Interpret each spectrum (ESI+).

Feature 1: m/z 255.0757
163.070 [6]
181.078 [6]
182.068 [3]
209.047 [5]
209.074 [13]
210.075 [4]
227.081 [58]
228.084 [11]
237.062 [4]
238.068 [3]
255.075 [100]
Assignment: Ion C14H11N2O3+, likely [M+H]+ of C14H10N2O3; structure open. A better scan would help confirm this. Elutes at 243 s.
Chance of each structure for C14H10N2O3 [M+H]+: 9H-Pyrido(3,4-b)indole-3-carboxylic acid, 1-acetyl-, CC(=O)c1nc(C(=O)O)cc2c1[nH]c1ccccc12, p=13%; O=C(O)c1cc2c([nH]c3ccccc32)c(C=CO)n1 (in silico), p=4%; 5-methyl-4-oxo-1H-1,10-phenanthroline-2-carboxylic acid, Cc1cc2cccnc2c2[nH]c(C(=O)O)cc(=O)c12, p=3%; none of these, p=80%
Peak formulas, by exact mass: 227.081 C13H11N2O2+ (loss of CO); 255.075 C14H11N2O3+ precursor

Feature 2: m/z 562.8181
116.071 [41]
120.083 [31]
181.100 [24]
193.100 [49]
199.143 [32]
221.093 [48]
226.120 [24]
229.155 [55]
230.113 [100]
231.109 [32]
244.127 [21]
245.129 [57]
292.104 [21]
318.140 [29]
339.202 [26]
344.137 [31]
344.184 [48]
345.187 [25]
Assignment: Fragments with one fitting formula: 116.071 C5H10NO2+. Elutes at 254 s.

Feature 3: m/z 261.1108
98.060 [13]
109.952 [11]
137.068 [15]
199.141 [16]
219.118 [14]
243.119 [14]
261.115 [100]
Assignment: Best ion formula, uncertain: C15H17O4+. A better scan would help confirm this. Elutes at 262 s.

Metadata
Species: Staphylococcus epidermidis
MS platform: maXis
Extract: methanol
Medium: Tryptic Soy Broth
Material: bacterial culture supernatant extract
Setting: healthy human skin isolate
Study: Staphylococcus healthy skin isolates
